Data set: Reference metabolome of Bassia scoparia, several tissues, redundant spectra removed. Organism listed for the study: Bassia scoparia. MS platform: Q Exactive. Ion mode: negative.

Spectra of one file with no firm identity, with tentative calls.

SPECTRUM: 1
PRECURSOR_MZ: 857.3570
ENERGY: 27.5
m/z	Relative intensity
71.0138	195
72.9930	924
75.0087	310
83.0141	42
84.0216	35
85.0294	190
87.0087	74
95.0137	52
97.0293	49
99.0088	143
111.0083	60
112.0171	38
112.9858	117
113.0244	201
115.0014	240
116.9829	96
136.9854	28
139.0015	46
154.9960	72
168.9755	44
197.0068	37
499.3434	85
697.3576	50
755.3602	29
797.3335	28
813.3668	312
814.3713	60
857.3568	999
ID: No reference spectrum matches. No confident formula. Mass differences fit CO2 to 813.3668. Low-mass fragments fit 113.0244 C5H5O3-, 99.0088 C4H3O3-, 97.0293 C5H5O2-, 95.0137 C5H3O2-, 87.0087 C3H3O3-, 85.0294 C4H5O2-, 75.0087 C2H3O3-, 72.9930 C2HO3-, 71.0138 C3H3O2-. Often a marker: 113.0244 (hexuronic acid or hexose fragment); isomers are possible.

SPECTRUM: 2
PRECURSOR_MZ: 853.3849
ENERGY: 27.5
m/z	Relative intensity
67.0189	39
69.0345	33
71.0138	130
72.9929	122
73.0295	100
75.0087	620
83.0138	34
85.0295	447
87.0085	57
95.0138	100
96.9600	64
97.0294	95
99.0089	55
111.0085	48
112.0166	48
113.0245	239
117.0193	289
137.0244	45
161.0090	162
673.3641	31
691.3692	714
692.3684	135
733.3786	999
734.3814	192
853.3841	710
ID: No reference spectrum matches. No confident formula. Low-mass fragments fit 117.0193 C4H5O4-, 113.0245 C5H5O3-, 99.0089 C4H3O3-, 97.0294 C5H5O2-, 95.0138 C5H3O2-, 87.0085 C3H3O3-, 85.0295 C4H5O2-, 75.0087 C2H3O3-, 73.0295 C3H5O2-, 72.9929 C2HO3-, 71.0138 C3H3O2-. Often a marker: 113.0245 (hexuronic acid or hexose fragment); isomers are possible.

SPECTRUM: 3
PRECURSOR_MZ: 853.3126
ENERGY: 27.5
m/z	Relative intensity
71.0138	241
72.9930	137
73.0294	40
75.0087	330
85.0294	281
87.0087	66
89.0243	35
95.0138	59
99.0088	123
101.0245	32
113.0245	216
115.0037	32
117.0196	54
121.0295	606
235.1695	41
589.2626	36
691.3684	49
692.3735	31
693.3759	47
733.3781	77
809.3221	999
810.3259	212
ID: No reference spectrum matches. No confident formula. Mass differences fit CO2 to 809.3221. Low-mass fragments fit 117.0196 C4H5O4-, 113.0245 C5H5O3-, 99.0088 C4H3O3-, 95.0138 C5H3O2-, 87.0087 C3H3O3-, 85.0294 C4H5O2-, 75.0087 C2H3O3-, 72.9930 C2HO3-, 71.0138 C3H3O2-. Often a marker: 113.0245 (hexuronic acid or hexose fragment); isomers are possible.

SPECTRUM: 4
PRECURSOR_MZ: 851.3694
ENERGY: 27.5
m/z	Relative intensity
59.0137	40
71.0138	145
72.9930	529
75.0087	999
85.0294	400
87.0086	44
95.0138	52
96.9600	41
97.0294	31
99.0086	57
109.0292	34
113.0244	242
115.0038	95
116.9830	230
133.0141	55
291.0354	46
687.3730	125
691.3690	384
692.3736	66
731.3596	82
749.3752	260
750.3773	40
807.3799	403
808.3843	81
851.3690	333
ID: Ion formula probably C42H59O18-. (p = 0.65).
Peak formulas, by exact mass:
  851.3690: C42H59O18- (precursor)
  807.3799: C41H59O16- (CO2 lost)
  749.3752: C39H57O14- (C3H2O4 lost)
  691.3690: C37H55O12- (C5H4O6 lost)
  133.0141: C4H5O5-
  116.9830: C3HO5-
  115.0038: C4H3O4-
  113.0244: C5H5O3-
  99.0086: C4H3O3-
  95.0138: C5H3O2-
  87.0086: C3H3O3-
  85.0294: C4H5O2-
  75.0087: C2H3O3-
  72.9930: C2HO3-
  71.0138: C3H3O2-
  59.0137: C2H3O2-

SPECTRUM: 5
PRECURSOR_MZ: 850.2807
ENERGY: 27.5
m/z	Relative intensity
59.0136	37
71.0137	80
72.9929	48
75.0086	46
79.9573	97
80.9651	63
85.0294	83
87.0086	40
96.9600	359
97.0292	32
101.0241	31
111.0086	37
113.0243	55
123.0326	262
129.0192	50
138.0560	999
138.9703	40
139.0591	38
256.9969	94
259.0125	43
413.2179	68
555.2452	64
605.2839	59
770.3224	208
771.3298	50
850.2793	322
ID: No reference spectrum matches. No confident formula. Low-mass fragments fit 138.0560 C7H8NO2-, 113.0243 C5H5O3-, 85.0294 C4H5O2-, 71.0137 C3H3O2-.

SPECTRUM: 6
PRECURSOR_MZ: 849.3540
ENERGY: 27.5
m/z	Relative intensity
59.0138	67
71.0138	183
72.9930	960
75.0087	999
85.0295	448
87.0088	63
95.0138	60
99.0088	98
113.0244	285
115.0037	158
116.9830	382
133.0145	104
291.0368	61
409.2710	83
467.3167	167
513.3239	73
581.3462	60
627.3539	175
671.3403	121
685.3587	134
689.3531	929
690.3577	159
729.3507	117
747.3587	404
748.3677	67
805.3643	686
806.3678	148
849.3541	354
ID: Ion C42H57O18-, likely [M-H]- of C42H58O18; structure open. (p = 0.79).
Peak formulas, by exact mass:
  849.3541: C42H57O18- (precursor)
  805.3643: C41H57O16- (CO2 lost)
  729.3507: C39H53O13- (C3H4O5 lost)
  685.3587: C38H53O11- (C4H4O7 lost)
  627.3539: C36H51O9-
  513.3239: C31H45O6-
  467.3167: C30H43O4-
  291.0368: C10H11O10-
  133.0145: C4H5O5-
  116.9830: C3HO5-
  115.0037: C4H3O4-
  113.0244: C5H5O3-
  99.0088: C4H3O3-
  95.0138: C5H3O2-
  87.0088: C3H3O3-
  85.0295: C4H5O2-
  75.0087: C2H3O3-
  72.9930: C2HO3-
  71.0138: C3H3O2-
  59.0138: C2H3O2-
Ranked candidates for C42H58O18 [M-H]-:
  Uralsaponin D, CC1(C)C(OC2OC(C(=O)O)C(O)C(O)C2OC2OC(C(=O)O)C(O)C(O)C2O)CCC2(C)C1CCC1(C)C2C(=O)C=C2C3CC4(C(=O)O)CC(OC4=O)C3(C)CCC21C, p=30%
  not listed, p=70%

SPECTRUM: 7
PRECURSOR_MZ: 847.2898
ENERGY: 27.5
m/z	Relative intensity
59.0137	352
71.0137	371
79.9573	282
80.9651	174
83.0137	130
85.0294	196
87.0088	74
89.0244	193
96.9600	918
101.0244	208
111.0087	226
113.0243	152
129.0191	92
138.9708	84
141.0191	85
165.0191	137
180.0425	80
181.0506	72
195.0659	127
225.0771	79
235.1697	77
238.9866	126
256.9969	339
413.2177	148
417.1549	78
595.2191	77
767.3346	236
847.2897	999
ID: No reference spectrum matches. No confident formula. Mass differences fit SO3 to 767.3346. Low-mass fragments fit 113.0243 C5H5O3-, 111.0087 C5H3O3-, 101.0244 C4H5O3-, 89.0244 C3H5O3-, 87.0088 C3H3O3-, 85.0294 C4H5O2-, 83.0137 C4H3O2-, 71.0137 C3H3O2-, 59.0137 C2H3O2-. Often a marker: 113.0243 (hexuronic acid or hexose fragment), 89.0244 (lactate); isomers are possible.

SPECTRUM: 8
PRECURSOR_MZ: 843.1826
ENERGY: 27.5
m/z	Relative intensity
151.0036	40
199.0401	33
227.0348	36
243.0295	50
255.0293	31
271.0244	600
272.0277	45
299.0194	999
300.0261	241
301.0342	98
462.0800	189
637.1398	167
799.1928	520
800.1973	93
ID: Ion C35H39O24-, likely [M-H]- of C35H40O24; structure open. (p = 0.71).
Peak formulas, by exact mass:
  799.1928: C34H39O22- (CO2 lost)
  462.0800: C21H18O12-•
  243.0295: C13H7O5-

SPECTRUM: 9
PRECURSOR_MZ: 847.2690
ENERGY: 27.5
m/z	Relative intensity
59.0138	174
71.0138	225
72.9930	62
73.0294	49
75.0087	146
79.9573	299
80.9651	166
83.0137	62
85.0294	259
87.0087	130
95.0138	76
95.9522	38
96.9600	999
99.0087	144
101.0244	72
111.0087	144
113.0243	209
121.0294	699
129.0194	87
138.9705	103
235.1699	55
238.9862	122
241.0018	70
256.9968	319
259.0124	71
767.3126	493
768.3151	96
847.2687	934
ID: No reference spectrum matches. No confident formula. Mass differences fit SO3 to 767.3126. Low-mass fragments fit 129.0194 C5H5O4-, 113.0243 C5H5O3-, 111.0087 C5H3O3-, 101.0244 C4H5O3-, 99.0087 C4H3O3-, 95.0138 C5H3O2-, 87.0087 C3H3O3-, 85.0294 C4H5O2-, 83.0137 C4H3O2-, 75.0087 C2H3O3-, 72.9930 C2HO3-, 71.0138 C3H3O2-, 59.0138 C2H3O2-. Often a marker: 113.0243 (hexuronic acid or hexose fragment); isomers are possible.

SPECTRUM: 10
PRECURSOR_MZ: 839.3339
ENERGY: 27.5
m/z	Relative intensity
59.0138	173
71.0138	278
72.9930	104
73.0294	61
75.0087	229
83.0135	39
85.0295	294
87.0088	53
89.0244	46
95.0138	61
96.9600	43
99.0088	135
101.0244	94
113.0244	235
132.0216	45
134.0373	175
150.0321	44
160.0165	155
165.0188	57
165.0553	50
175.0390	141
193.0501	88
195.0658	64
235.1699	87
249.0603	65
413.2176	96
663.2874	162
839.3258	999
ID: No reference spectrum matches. No confident formula. Low-mass fragments fit 113.0244 C5H5O3-, 101.0244 C4H5O3-, 99.0088 C4H3O3-, 95.0138 C5H3O2-, 89.0244 C3H5O3-, 87.0088 C3H3O3-, 85.0295 C4H5O2-, 83.0135 C4H3O2-, 75.0087 C2H3O3-, 73.0294 C3H5O2-, 72.9930 C2HO3-, 71.0138 C3H3O2-, 59.0138 C2H3O2-. Often a marker: 113.0244 (hexuronic acid or hexose fragment), 89.0244 (lactate); isomers are possible.

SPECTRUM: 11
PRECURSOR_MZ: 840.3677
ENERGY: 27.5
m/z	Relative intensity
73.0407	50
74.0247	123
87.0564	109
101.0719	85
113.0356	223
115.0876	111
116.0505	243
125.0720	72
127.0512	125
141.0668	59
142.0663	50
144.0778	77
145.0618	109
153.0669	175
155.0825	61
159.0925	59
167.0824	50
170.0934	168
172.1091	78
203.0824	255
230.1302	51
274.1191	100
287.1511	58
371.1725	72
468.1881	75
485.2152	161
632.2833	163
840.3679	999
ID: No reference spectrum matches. No confident formula. Low-mass fragments fit 172.1091 C7H14N3O2-, 170.0934 C7H12N3O2-, 155.0825 C7H11N2O2-, 153.0669 C7H9N2O2-, 145.0618 C5H9N2O3-, 144.0778 C5H10N3O2-, 142.0663 C10H8N-, 141.0668 C6H9N2O2-, 127.0512 C5H7N2O2-, 125.0720 C6H9N2O-, 116.0505 C8H6N-, 115.0876 C5H11N2O-, 113.0356 C4H5N2O2-, 101.0719 C4H9N2O-, 87.0564 C3H7N2O-, 74.0247 C2H4NO2-, 73.0407 C2H5N2O-. Often a marker: 74.0247 (glycinate); isomers are possible.

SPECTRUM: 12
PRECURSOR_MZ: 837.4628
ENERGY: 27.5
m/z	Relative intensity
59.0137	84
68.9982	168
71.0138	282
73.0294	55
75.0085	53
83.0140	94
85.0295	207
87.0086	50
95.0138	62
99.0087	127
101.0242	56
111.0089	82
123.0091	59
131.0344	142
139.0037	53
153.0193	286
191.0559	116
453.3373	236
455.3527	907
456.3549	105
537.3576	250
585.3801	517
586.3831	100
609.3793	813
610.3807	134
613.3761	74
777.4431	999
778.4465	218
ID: Ion formula probably C44H69O15-. (p = 0.61).
Peak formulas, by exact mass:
  777.4431: C42H65O13- (C2H4O2 lost)
  613.3761: C36H53O8-
  609.3793: C37H53O7-
  585.3801: C35H53O7-
  455.3527: C30H47O3-
  453.3373: C30H45O3-
  191.0559: C7H11O6-
  153.0193: C7H5O4-
  131.0344: C5H7O4-
  111.0089: C5H3O3-
  101.0242: C4H5O3-
  99.0087: C4H3O3-
  95.0138: C5H3O2-
  87.0086: C3H3O3-
  85.0295: C4H5O2-
  83.0140: C4H3O2-
  75.0085: C2H3O3-
  73.0294: C3H5O2-
  71.0138: C3H3O2-
  68.9982: C3HO2-
  59.0137: C2H3O2-

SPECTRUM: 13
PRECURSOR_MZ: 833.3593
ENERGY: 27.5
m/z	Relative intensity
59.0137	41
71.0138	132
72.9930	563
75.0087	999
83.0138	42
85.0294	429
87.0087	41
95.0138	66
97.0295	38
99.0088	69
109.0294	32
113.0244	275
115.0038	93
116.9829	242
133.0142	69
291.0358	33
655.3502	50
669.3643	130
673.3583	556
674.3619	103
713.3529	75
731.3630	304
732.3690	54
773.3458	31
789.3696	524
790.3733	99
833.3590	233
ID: Ion formula probably C42H57O17-. (p = 0.74).
Peak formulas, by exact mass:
  833.3590: C42H57O17- (precursor)
  789.3696: C41H57O15- (CO2 lost)
  669.3643: C38H53O10- (C4H4O7 lost)
  655.3502: C37H51O10- (C5H6O7 lost)
  133.0142: C4H5O5-
  116.9829: C3HO5-
  115.0038: C4H3O4-
  113.0244: C5H5O3-
  99.0088: C4H3O3-
  95.0138: C5H3O2-
  87.0087: C3H3O3-
  85.0294: C4H5O2-
  83.0138: C4H3O2-
  75.0087: C2H3O3-
  72.9930: C2HO3-
  71.0138: C3H3O2-
  59.0137: C2H3O2-

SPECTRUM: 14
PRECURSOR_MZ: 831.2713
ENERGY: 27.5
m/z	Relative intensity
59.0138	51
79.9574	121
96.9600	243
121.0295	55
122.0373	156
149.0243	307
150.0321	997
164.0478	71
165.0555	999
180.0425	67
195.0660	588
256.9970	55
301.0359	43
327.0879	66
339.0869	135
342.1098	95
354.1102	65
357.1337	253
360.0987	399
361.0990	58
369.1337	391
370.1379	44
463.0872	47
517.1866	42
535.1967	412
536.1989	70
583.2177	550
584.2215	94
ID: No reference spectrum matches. No confident formula. Low-mass fragments fit 149.0243 C8H5O3-, 59.0138 C2H3O2-.

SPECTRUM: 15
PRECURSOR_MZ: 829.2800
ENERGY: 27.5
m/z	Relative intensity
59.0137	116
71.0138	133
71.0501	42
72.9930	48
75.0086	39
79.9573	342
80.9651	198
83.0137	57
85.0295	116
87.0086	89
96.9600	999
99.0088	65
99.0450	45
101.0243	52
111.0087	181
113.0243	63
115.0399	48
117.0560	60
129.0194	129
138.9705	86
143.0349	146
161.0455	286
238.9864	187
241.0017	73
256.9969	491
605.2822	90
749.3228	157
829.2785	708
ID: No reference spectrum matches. No confident formula. Mass differences fit SO3 to 749.3228. Low-mass fragments fit 129.0194 C5H5O4-, 117.0560 C5H9O3-, 113.0243 C5H5O3-, 111.0087 C5H3O3-, 101.0243 C4H5O3-, 99.0088 C4H3O3-, 87.0086 C3H3O3-, 85.0295 C4H5O2-, 83.0137 C4H3O2-, 71.0138 C3H3O2-, 59.0137 C2H3O2-.

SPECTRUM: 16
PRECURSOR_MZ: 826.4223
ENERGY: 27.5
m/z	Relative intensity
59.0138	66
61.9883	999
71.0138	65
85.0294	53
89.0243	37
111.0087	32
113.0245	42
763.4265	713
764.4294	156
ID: Ion formula probably C41H64NO16-. (p = 0.51).
Peak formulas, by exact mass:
  113.0245: C5H5O3-
  85.0294: C4H5O2-
  71.0138: C3H3O2-
  59.0138: C2H3O2-

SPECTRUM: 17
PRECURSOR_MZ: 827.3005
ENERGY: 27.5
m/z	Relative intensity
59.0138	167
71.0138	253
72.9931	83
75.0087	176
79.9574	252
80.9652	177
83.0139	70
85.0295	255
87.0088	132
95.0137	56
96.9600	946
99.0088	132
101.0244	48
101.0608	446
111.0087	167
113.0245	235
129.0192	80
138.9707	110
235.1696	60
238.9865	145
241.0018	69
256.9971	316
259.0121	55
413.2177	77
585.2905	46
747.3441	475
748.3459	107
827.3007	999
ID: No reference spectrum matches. No confident formula. Mass differences fit SO3 to 747.3441. Low-mass fragments fit 113.0245 C5H5O3-, 111.0087 C5H3O3-, 101.0608 C5H9O2-, 101.0244 C4H5O3-, 99.0088 C4H3O3-, 95.0137 C5H3O2-, 87.0088 C3H3O3-, 85.0295 C4H5O2-, 83.0139 C4H3O2-, 75.0087 C2H3O3-, 72.9931 C2HO3-, 71.0138 C3H3O2-, 59.0138 C2H3O2-. Often a marker: 113.0245 (hexuronic acid or hexose fragment); isomers are possible.

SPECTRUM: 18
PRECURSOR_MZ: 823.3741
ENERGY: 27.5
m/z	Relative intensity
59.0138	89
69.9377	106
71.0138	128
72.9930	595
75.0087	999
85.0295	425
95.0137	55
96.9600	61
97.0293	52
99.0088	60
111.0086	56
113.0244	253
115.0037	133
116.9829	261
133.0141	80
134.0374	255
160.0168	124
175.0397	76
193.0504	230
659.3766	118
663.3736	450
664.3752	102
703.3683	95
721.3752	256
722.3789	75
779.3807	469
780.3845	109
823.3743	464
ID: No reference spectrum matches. No confident formula. Low-mass fragments fit 115.0037 C4H3O4-, 113.0244 C5H5O3-, 111.0086 C5H3O3-, 99.0088 C4H3O3-, 97.0293 C5H5O2-, 95.0137 C5H3O2-, 85.0295 C4H5O2-, 75.0087 C2H3O3-, 72.9930 C2HO3-, 71.0138 C3H3O2-, 59.0138 C2H3O2-. Often a marker: 113.0244 (hexuronic acid or hexose fragment); isomers are possible.

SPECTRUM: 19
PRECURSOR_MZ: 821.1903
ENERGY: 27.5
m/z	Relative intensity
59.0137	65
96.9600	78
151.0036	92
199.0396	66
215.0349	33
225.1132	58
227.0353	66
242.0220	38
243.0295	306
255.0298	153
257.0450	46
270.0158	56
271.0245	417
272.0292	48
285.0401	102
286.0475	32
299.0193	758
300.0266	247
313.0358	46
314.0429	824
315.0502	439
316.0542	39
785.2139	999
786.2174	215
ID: [M+Cl]- of C34H42O21; a weak lead is COc1cc(-c2oc3cc(O)cc(O)c3c(=O)c2OC2OC(CO)C(O)C(O)C2OC2OC(C)C(O)C(O)C2OC2OC(CO)C(O)C(O)C2O)ccc1O or something close to it. Likely class: Flavonoids. (p = 0.52).
Peak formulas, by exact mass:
  785.2139: C34H41O21- (HCl lost)
  315.0502: C10H16ClO9-
  314.0429: C16H10O7-•
  313.0358: C16H9O7-
  285.0401: C15H9O6-
  243.0295: C13H7O5-
  227.0353: C13H7O4-
  225.1132: C12H17O4-
  199.0396: C12H7O3-
  59.0137: C2H3O2-
Ranked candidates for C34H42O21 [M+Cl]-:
  COc1cc(-c2oc3cc(O)cc(O)c3c(=O)c2OC2OC(COC3OC(C)C(O)C(O)C3O)C(O)C(O)C2OC2OC(CO)C(O)C(O)C2O)ccc1O, p=18%
  COc1cc(-c2oc3cc(O)cc(O)c3c(=O)c2OC2OC(COC3OC(CO)C(O)C(O)C3O)C(O)C(O)C2OC2OC(C)C(O)C(O)C2O)ccc1O, p=10%
  COc1cc(-c2oc3cc(O)cc(O)c3c(=O)c2OC2OC(CO)C(O)C(O)C2OC2OC(C)C(O)C(O)C2OC2OC(CO)C(O)C(O)C2O)ccc1O, p=10%
  COc1cc(-c2oc3cc(O)cc(O)c3c(=O)c2OC2OC(C)C(O)C(O)C2OC2OC(COC3OC(CO)C(O)C(O)C3O)C(O)C(O)C2O)ccc1O (in silico), p=5%
  COc1cc(-c2oc3cc(OC4OC(C)C(O)C(O)C4O)cc(O)c3c(=O)c2OC2OC(CO)C(O)C(O)C2OC2OC(CO)C(O)C(O)C2O)ccc1O, p=4%
  not listed, p=53%
